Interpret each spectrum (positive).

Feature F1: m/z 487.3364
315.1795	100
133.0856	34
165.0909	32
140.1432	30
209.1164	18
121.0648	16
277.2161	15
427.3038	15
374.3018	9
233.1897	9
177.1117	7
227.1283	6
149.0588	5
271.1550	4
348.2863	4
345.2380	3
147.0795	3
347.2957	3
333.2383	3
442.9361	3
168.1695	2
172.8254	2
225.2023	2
Tentative formulas, best first: C25H47N2O7+ 0.25. Fragments with one fitting formula: 140.1432 C9H18N+, 121.0648 C8H9O+. Retention time: 13.3 min.

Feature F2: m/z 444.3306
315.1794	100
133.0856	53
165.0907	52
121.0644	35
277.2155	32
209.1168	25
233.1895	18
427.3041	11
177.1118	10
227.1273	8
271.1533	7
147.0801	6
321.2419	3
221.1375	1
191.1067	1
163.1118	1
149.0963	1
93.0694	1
Likely CC(C)(C)CC(C)(C)c1ccc(OCCOCCOCCOCCOCCO)cc1 (C24H42O6, [M+NH4]+). Likely class: Benzene and substituted derivatives. Retention time: 13.4 min.
Chance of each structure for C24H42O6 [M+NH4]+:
  CC(C)(C)CC(C)(C)c1ccc(OCCOCCOCCOCCOCCO)cc1, p=0.71
  CCCCCC(C)(C)c1ccc(OCCOCCOCCOCCOCCO)cc1, p=0.04
  other, p=0.25
Fragment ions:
  427.3041 = C24H43O6+ (NH3 lost)
  315.1794 = C16H27O6+ (*c1ccc(OCCOCCOCCOCCOCCO)cc1)
  271.1533 = C14H23O5+
  233.1895 = C16H25O+ (*CCOc1ccc(C(C)(C)CC(C)(C)C)cc1)
  227.1273 = C12H19O4+
  209.1168 = C12H17O3+
  165.0907 = C10H13O2+
  147.0801 = C10H11O+
  121.0644 = C8H9O+

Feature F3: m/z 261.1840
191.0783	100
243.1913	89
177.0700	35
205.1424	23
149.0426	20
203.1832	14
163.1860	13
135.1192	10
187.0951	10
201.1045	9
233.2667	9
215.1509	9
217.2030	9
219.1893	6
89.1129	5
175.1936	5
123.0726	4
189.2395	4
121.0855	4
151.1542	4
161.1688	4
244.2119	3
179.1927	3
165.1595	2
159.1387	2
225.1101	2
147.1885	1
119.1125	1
Ion formula C17H25O2+; adduct and structure open. This scan alone may not settle the call. Much of the strong signal is not assigned to this ion. Retention time: 13.4 min.

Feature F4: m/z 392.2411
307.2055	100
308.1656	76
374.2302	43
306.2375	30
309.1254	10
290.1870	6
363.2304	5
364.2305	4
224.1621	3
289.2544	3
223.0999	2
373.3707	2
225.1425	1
Tentative composition C22H34NO5+. This scan alone may not settle the call. Retention time: 13.4 min.

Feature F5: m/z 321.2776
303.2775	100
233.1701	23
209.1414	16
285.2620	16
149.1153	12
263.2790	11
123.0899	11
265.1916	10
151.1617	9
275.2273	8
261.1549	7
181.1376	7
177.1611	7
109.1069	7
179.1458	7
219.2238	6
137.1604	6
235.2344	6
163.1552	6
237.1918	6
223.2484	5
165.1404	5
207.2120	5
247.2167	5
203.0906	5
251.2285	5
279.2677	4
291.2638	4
Tentative composition C21H37O2+. This scan alone may not settle the call. Much of the strong signal is not assigned to this ion. Retention time: 13.5 min.

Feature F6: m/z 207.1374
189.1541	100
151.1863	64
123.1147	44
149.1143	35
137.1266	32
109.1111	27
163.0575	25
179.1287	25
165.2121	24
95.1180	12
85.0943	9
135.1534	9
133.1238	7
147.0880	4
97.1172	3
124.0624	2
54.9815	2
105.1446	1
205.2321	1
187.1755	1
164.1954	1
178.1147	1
Ion formula C13H19O2+; adduct and structure open. This scan alone may not settle the call. Much of the strong signal is not assigned to this ion. Retention time: 13.6 min.

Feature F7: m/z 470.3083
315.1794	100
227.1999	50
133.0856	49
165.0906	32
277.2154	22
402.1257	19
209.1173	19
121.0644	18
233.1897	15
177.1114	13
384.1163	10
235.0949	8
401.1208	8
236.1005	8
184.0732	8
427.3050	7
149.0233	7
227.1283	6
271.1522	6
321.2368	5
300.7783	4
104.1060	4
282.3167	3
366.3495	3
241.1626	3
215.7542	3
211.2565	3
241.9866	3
Tentative formulas, best first: C25H44NO7+ 0.31. Retention time: 13.6 min.

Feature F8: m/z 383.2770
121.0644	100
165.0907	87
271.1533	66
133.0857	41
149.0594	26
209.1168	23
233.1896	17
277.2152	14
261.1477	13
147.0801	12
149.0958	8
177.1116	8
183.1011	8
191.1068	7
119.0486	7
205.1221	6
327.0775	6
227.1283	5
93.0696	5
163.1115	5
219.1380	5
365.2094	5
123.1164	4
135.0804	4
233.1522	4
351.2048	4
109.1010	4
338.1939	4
Likely Triton X-45(n=4), CC(C)(C)CC(C)(C)c1ccc(OCCOCCOCCOCCO)cc1 (C22H38O5, [M+H]+). Likely class: Benzene and substituted derivatives. Retention time: 13.7 min.
Chance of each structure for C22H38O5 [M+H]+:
  Triton X-45(n=4), CC(C)(C)CC(C)(C)c1ccc(OCCOCCOCCOCCO)cc1, p=0.75
  other, p=0.25
Fragment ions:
  277.2152 = C18H29O2+ (*CCOCCOc1ccc(C(C)(C)CC(C)(C)C)cc1)
  271.1533 = C14H23O5+ (*c1ccc(OCCOCCOCCOCCO)cc1)
  233.1896 = C16H25O+ (*CCOc1ccc(C(C)(C)CC(C)(C)C)cc1)
  227.1283 = C12H19O4+
  209.1168 = C12H17O3+
  205.1221 = C13H17O2+
  191.1068 = C12H15O2+
  183.1011 = C10H15O3+
  165.0907 = C10H13O2+
  163.1115 = C11H15O+
  149.0958 = C10H13O+
  149.0594 = C9H9O2+
  147.0801 = C10H11O+
  135.0804 = C9H11O+
  123.1164 = C9H15+
  121.0644 = C8H9O+
  119.0486 = C8H7O+
  93.0696 = C7H9+

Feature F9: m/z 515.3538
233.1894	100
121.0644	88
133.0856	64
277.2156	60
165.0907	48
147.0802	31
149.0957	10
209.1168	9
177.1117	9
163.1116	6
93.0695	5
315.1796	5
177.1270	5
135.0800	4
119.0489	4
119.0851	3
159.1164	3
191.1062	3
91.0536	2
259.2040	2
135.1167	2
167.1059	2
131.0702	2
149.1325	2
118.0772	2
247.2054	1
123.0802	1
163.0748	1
Tentatively CC(C)(C)CC(C)(C)c1ccc(OCCOCCOCCOCCOCCOCCOCCO)cc1 (C28H50O8, [M+H]+). Likely class: Benzene and substituted derivatives. Retention time: 13.7 min.
Chance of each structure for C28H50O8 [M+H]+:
  CC(C)(C)CC(C)(C)c1ccc(OCCOCCOCCOCCOCCOCCOCCO)cc1, p=0.67
  CCCCCCCCc1ccc(OCCOCCOCCOCCOCCOCCOCCO)cc1, p=0.03
  other, p=0.30
Fragment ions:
  315.1796 = C16H27O6+
  277.2156 = C18H29O2+
  233.1894 = C16H25O+
  209.1168 = C12H17O3+
  177.1270 = C12H17O+
  165.0907 = C10H13O2+
  163.1116 = C11H15O+
  149.0957 = C10H13O+
  147.0802 = C10H11O+
  135.0800 = C9H11O+
  121.0644 = C8H9O+
  93.0695 = C7H9+

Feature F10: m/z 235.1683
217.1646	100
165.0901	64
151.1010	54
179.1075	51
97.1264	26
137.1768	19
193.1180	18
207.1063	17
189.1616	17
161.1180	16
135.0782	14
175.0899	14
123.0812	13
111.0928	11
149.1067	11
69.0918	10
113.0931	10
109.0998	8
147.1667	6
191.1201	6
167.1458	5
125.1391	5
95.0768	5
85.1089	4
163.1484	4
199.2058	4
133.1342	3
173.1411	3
Tentative composition C15H23O2+. Much of the strong signal is not assigned to this ion. Retention time: 13.8 min.

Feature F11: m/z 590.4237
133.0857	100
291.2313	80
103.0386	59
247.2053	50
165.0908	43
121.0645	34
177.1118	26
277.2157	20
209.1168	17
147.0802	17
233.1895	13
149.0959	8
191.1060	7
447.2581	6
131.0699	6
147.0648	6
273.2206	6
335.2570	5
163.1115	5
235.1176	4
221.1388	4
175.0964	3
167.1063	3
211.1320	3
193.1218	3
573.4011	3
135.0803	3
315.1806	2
Tentatively CCCCCCCCCc1ccc(OCCOCCOCCOCCOCCOCCOCCOCCO)cc1 or a related isomer (C31H56O9, [M+NH4]+). Retention time: 13.8 min.
Chance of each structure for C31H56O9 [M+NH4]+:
  CCCCCCCCCc1ccc(OCCOCCOCCOCCOCCOCCOCCOCCO)cc1, p=0.20
  CCCCCCC(C)(C)c1ccc(OCCOCCOCCOCCOCCOCCOCCOCCO)cc1, p=0.11
  other, p=0.69
Fragment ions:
  447.2581 = C22H39O9+
  291.2313 = C19H31O2+
  277.2157 = C18H29O2+
  273.2206 = C19H29O+
  247.2053 = C17H27O+
  235.1176 = C10H19O6+
  233.1895 = C16H25O+
  209.1168 = C12H17O3+
  191.1060 = C12H15O2+
  165.0908 = C10H13O2+
  163.1115 = C11H15O+
  149.0959 = C10H13O+
  147.0802 = C10H11O+
  147.0648 = C6H11O4+
  131.0699 = C6H11O3+
  121.0645 = C8H9O+
  103.0386 = C4H7O3+

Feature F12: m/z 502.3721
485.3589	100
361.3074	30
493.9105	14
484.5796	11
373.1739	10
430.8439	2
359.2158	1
Ion formula C27H52NO7+; adduct and structure open. This scan alone may not settle the call. Much of the strong signal is not assigned to this ion. Retention time: 13.8 min.

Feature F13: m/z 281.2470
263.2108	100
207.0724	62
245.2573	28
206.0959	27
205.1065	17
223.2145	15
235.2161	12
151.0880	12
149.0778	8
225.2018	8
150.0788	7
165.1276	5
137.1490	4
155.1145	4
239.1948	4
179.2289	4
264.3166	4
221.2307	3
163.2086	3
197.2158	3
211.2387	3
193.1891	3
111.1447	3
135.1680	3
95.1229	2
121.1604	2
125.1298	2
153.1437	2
Ion formula C18H33O2+; adduct and structure open. This scan alone may not settle the call. Much of the strong signal is not assigned to this ion. Retention time: 13.8 min.

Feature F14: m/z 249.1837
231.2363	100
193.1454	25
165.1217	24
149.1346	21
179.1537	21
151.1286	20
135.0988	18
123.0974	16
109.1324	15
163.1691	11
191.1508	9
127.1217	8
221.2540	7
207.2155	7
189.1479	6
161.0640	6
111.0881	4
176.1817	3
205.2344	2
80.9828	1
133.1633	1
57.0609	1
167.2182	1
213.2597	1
Ion formula C16H25O2+; adduct and structure open. This scan alone may not settle the call. Much of the strong signal is not assigned to this ion. Retention time: 13.8 min.

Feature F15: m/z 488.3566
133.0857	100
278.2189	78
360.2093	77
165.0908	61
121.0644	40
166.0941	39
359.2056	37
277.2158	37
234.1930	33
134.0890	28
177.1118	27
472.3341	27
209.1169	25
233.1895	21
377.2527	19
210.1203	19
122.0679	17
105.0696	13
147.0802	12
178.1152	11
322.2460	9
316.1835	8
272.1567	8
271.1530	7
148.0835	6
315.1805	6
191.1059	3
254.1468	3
Tentatively CC(C)(C)CC(C)(C)c1ccc(OCCOCCOCCOCCOCCOCCO)cc1 (C26H46O7, [M+NH4]+). Retention time: 13.9 min.

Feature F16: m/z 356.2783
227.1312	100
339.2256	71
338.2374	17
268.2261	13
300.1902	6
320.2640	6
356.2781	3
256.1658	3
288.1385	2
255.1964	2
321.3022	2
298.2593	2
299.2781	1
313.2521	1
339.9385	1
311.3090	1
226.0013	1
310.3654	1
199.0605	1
Ion formula C20H38NO4+; adduct and structure open. This scan alone may not settle the call. Much of the strong signal is not assigned to this ion. Retention time: 13.9 min.

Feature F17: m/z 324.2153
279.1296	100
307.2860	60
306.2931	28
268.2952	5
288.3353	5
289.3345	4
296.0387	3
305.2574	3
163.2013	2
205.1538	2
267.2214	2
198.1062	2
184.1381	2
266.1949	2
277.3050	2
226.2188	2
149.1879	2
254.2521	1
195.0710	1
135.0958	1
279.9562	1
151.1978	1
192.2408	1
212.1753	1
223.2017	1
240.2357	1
Tentative composition C18H30NO4+. This scan alone may not settle the call. Much of the strong signal is not assigned to this ion. Retention time: 13.9 min.

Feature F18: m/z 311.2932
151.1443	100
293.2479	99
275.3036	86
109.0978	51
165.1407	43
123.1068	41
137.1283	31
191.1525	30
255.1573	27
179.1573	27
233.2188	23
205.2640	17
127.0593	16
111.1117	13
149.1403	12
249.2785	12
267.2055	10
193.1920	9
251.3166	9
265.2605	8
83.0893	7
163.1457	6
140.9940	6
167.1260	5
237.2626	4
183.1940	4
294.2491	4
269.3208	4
Tentative composition C20H39O2+. Much of the strong signal is not assigned to this ion. Retention time: 14.0 min.

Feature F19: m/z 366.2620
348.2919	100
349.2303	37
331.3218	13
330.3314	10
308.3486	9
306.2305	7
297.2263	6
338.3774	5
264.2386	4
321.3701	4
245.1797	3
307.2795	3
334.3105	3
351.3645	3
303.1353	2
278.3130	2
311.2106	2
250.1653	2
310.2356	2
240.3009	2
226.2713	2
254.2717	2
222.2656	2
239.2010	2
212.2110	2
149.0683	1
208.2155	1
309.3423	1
Tentative composition C21H36NO4+. Much of the strong signal is not assigned to this ion. Retention time: 14.0 min.

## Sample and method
Organism: Homo sapiens
Mass spectrometer: LTQ Orbitrap Velos
Run details: treatment: mock infection; method: lipidomics, positive mode, HSS T3 column, LTQ Orbitrap Velos; time: 0 h; material: primary human microvascular endothelial cells; extract: MPLEx chloroform phase (lipids)
Study: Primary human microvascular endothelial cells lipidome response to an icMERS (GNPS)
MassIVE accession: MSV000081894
